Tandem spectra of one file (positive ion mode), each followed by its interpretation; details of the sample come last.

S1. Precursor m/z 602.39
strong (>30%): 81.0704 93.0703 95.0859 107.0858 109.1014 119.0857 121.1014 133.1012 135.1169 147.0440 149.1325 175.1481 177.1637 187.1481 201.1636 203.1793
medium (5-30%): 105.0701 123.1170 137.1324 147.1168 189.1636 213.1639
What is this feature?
Best ion formula, uncertain: C39H53O5+. The selected precursor is its M+1 isotope peak. RT 352 s.

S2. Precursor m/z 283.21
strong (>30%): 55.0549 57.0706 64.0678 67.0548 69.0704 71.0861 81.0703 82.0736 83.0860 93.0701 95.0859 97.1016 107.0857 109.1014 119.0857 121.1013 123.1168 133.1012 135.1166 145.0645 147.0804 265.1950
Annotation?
Low-mass fragments fit 135.1166 C10H15+, 123.1168 C9H15+, 109.1014 C8H13+, 107.0857 C8H11+, 97.1016 C7H13+, 95.0859 C7H11+, 93.0701 C7H9+, 83.0860 C6H11+, 81.0703 C6H9+, 71.0861 C5H11+, 69.0704 C5H9+, 67.0548 C5H7+. Formula: undetermined. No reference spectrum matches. RT 322 s.

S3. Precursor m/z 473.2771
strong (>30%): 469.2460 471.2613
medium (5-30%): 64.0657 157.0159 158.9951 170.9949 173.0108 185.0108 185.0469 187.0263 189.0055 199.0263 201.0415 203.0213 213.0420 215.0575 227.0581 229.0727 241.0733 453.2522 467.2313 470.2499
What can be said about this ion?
Formula: undetermined. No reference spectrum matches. RT 326 s.

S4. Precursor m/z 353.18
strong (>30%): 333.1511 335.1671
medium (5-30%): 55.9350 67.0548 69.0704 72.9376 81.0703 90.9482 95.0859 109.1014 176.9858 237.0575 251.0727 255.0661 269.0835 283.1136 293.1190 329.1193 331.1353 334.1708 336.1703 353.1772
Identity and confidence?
Low-mass fragments fit 109.1014 C8H13+, 95.0859 C7H11+, 81.0703 C6H9+, 69.0704 C5H9+, 67.0548 C5H7+. Formula: undetermined. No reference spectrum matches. RT 350 s.

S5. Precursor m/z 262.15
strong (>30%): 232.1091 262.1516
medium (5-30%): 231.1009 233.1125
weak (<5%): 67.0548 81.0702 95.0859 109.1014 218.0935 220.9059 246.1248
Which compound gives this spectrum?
Formula: undetermined. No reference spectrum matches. RT 340 s.

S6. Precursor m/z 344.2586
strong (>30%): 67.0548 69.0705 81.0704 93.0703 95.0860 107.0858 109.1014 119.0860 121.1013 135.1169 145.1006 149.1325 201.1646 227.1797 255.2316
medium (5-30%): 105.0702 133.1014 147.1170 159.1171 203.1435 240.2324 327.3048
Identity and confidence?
Low-mass fragments fit 159.1171 C12H15+, 149.1325 C11H17+, 147.1170 C11H15+, 135.1169 C10H15+, 133.1014 C10H13+, 119.0860 C9H11+, 109.1014 C8H13+, 107.0858 C8H11+, 105.0702 C8H9+, 95.0860 C7H11+, 93.0703 C7H9+, 81.0704 C6H9+, 67.0548 C5H7+. Formula: undetermined. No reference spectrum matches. RT 326 s.

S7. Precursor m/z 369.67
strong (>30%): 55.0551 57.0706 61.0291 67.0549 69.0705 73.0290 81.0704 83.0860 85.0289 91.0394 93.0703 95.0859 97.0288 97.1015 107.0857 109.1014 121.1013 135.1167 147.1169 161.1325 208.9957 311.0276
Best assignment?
Low-mass fragments fit 161.1325 C12H17+, 147.1169 C11H15+, 135.1167 C10H15+, 109.1014 C8H13+, 107.0857 C8H11+, 97.1015 C7H13+, 97.0288 C5H5O2+, 95.0859 C7H11+, 93.0703 C7H9+, 91.0394 C3H7O3+, 85.0289 C4H5O2+, 83.0860 C6H11+, 81.0704 C6H9+, 73.0290 C3H5O2+, 69.0705 C5H9+. Formula: undetermined. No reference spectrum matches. RT 369 s.

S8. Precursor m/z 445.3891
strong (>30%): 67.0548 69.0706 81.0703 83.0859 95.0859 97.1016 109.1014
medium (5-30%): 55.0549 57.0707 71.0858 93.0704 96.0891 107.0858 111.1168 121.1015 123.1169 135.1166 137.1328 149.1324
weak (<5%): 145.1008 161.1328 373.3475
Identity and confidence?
Low-mass fragments fit 149.1324 C11H17+, 137.1328 C10H17+, 135.1166 C10H15+, 123.1169 C9H15+, 111.1168 C8H15+, 109.1014 C8H13+, 107.0858 C8H11+, 97.1016 C7H13+, 95.0859 C7H11+, 93.0704 C7H9+, 83.0859 C6H11+, 81.0703 C6H9+, 71.0858 C5H11+, 67.0548 C5H7+, 55.0549 C4H7+. Formula: undetermined. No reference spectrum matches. RT 366 s.

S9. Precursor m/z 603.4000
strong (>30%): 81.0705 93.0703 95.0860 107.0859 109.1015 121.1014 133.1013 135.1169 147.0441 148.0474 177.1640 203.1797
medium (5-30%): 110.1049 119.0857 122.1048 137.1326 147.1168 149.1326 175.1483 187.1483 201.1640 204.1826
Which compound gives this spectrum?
Low-mass fragments fit 149.1326 C11H17+, 147.1168 C11H15+, 137.1326 C10H17+, 135.1169 C10H15+, 133.1013 C10H13+, 119.0857 C9H11+, 109.1015 C8H13+, 107.0859 C8H11+, 95.0860 C7H11+, 93.0703 C7H9+, 81.0705 C6H9+. Formula: undetermined. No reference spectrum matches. RT 353 s.

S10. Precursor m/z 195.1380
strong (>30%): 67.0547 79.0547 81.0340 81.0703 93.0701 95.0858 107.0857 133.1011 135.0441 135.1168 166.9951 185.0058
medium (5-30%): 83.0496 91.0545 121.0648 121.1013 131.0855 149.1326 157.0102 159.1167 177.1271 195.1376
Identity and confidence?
Low-mass fragments fit 149.1326 C11H17+, 135.1168 C10H15+, 133.1011 C10H13+, 121.0648 C8H9O+, 107.0857 C8H11+, 95.0858 C7H11+, 93.0701 C7H9+, 91.0545 C7H7+, 83.0496 C5H7O+, 81.0703 C6H9+, 81.0340 C5H5O+, 79.0547 C6H7+, 67.0547 C5H7+. Formula: undetermined. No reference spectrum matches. RT 346 s.

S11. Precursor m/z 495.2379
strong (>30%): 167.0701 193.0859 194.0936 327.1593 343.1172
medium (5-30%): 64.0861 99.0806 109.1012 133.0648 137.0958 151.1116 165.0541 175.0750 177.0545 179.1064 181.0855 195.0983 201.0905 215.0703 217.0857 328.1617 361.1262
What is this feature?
Low-mass fragments fit 151.1116 C10H15O+, 137.0958 C9H13O+, 109.1012 C8H13+, 99.0806 C6H11O+. Formula: undetermined. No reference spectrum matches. RT 316 s.

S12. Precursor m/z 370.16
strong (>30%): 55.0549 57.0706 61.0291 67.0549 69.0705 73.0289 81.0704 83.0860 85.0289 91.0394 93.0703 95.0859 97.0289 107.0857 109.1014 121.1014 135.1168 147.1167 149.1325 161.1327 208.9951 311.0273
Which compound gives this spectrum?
Low-mass fragments fit 161.1327 C12H17+, 149.1325 C11H17+, 147.1167 C11H15+, 135.1168 C10H15+, 109.1014 C8H13+, 107.0857 C8H11+, 97.0289 C5H5O2+, 95.0859 C7H11+, 93.0703 C7H9+, 91.0394 C3H7O3+, 85.0289 C4H5O2+, 83.0860 C6H11+, 81.0704 C6H9+, 73.0289 C3H5O2+, 69.0705 C5H9+. Formula: undetermined. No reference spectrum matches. RT 369 s.

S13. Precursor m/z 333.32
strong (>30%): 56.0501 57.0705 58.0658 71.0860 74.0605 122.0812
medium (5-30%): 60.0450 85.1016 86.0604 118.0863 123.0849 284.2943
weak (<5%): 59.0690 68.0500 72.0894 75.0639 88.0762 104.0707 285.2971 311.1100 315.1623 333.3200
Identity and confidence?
Low-mass fragments fit 122.0812 C4H12NO3+, 118.0863 C5H12NO2+, 86.0604 C4H8NO+, 85.1016 C6H13+, 74.0605 C3H8NO+, 71.0860 C5H11+, 60.0450 C2H6NO+. Formula: undetermined. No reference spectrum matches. RT 317 s.

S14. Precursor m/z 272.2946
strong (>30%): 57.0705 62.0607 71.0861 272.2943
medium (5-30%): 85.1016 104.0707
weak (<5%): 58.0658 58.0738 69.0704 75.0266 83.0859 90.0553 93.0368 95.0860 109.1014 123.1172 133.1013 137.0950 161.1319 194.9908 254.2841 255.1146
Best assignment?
Low-mass fragments fit 85.1016 C6H13+, 71.0861 C5H11+, 62.0607 C2H8NO+. Formula: undetermined. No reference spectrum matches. RT 315 s.

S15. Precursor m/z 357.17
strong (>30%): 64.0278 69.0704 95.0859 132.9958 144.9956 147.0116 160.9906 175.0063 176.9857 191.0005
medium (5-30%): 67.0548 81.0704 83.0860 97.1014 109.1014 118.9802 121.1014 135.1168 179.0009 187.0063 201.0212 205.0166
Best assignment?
Low-mass fragments fit 135.1168 C10H15+, 109.1014 C8H13+, 97.1014 C7H13+, 95.0859 C7H11+, 83.0860 C6H11+, 81.0704 C6H9+, 69.0704 C5H9+, 67.0548 C5H7+. Formula: undetermined. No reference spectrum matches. RT 350 s.

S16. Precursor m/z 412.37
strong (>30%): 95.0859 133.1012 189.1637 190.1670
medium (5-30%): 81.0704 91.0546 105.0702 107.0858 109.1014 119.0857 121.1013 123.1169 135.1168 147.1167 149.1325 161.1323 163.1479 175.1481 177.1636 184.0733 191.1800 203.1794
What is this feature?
Low-mass fragments fit 163.1479 C12H19+, 161.1323 C12H17+, 149.1325 C11H17+, 147.1167 C11H15+, 135.1168 C10H15+, 133.1012 C10H13+, 123.1169 C9H15+, 119.0857 C9H11+, 109.1014 C8H13+, 107.0858 C8H11+, 105.0702 C8H9+, 95.0859 C7H11+, 91.0546 C7H7+, 81.0704 C6H9+. Formula: undetermined. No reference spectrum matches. RT 372 s.

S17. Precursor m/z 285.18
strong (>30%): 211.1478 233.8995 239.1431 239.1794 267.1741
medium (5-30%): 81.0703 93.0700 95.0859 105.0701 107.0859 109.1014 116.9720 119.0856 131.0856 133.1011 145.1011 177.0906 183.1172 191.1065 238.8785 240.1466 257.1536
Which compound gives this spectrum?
Low-mass fragments fit 133.1011 C10H13+, 119.0856 C9H11+, 109.1014 C8H13+, 107.0859 C8H11+, 105.0701 C8H9+, 95.0859 C7H11+, 93.0700 C7H9+, 81.0703 C6H9+. Formula: undetermined. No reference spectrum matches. RT 374 s.

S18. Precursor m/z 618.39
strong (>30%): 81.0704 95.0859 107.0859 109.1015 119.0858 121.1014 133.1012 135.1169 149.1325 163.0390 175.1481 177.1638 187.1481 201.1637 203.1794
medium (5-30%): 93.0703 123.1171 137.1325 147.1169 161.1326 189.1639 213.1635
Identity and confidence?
Low-mass fragments fit 161.1326 C12H17+, 149.1325 C11H17+, 147.1169 C11H15+, 137.1325 C10H17+, 135.1169 C10H15+, 133.1012 C10H13+, 123.1171 C9H15+, 119.0858 C9H11+, 109.1015 C8H13+, 107.0859 C8H11+, 95.0859 C7H11+, 93.0703 C7H9+, 81.0704 C6H9+. Formula: undetermined. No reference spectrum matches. RT 332 s.

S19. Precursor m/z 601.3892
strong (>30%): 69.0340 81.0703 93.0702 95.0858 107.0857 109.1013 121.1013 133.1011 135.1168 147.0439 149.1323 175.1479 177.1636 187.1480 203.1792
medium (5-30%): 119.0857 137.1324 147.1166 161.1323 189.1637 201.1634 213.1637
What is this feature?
Low-mass fragments fit 161.1323 C12H17+, 149.1323 C11H17+, 147.1166 C11H15+, 137.1324 C10H17+, 135.1168 C10H15+, 133.1011 C10H13+, 119.0857 C9H11+, 109.1013 C8H13+, 107.0857 C8H11+, 95.0858 C7H11+, 93.0702 C7H9+, 81.0703 C6H9+, 69.0340 C4H5O+. Formula: undetermined. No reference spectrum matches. RT 352 s.

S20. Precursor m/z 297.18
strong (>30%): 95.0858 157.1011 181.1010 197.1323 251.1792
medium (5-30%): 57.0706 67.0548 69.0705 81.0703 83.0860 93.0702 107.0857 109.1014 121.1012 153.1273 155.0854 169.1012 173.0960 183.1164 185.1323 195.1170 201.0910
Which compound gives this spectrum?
Low-mass fragments fit 153.1273 C10H17O+, 109.1014 C8H13+, 107.0857 C8H11+, 95.0858 C7H11+, 93.0702 C7H9+, 83.0860 C6H11+, 81.0703 C6H9+, 69.0705 C5H9+, 67.0548 C5H7+. Formula: undetermined. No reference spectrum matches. RT 346 s.

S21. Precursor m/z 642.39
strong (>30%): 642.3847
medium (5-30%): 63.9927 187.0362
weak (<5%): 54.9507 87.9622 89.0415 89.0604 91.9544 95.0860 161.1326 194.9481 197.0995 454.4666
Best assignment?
Low-mass fragments fit 161.1326 C12H17+, 95.0860 C7H11+. Formula: undetermined. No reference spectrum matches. RT 353 s.

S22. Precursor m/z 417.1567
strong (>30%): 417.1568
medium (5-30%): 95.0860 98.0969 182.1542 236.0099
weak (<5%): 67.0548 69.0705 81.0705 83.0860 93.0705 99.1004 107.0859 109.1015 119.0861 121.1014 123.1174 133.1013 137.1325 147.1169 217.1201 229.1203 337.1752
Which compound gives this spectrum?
Low-mass fragments fit 147.1169 C11H15+, 133.1013 C10H13+, 123.1174 C9H15+, 109.1015 C8H13+, 107.0859 C8H11+, 98.0969 C6H12N+, 95.0860 C7H11+, 83.0860 C6H11+, 81.0705 C6H9+, 69.0705 C5H9+, 67.0548 C5H7+. Formula: undetermined. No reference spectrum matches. RT 330 s.

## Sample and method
Organism: Euphorbiaceae
Mass spectrometer: Q-Exactive Plus
Preparation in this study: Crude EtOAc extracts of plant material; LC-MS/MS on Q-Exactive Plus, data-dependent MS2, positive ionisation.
Study design: Crude ethyl acetate extracts of many endemic New Caledonian Euphorbiaceae plant specimens were profiled by untargeted LC-MS/MS for biodiversity and natural product discovery. Each run is a different specimen extract.
Extract: ethyl acetate
Setting: New Caledonia
Material: plant crude extract
Method: Q-Exactive Plus, ddMS2, positive mode
Project: New Caledonian Euphorbiaceae part2
